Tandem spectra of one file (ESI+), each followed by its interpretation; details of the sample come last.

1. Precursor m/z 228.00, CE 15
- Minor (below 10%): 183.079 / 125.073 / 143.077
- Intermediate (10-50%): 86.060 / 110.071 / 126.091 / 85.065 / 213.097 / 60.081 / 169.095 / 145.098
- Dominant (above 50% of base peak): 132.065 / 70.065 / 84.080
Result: Unknown. Eluted at 1.4 min.

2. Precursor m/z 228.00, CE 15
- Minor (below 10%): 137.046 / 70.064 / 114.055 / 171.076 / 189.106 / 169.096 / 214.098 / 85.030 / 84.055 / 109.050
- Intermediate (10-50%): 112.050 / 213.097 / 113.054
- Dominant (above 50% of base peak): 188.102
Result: No confident match or formula. Eluted at 1.4 min.

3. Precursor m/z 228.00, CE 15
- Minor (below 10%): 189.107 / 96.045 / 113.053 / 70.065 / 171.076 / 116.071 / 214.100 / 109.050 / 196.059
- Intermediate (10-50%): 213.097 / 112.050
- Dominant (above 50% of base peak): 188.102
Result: Not annotated. Eluted at 1.5 min.

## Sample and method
Mass spectrometer: Waters SYNAPT G2-S
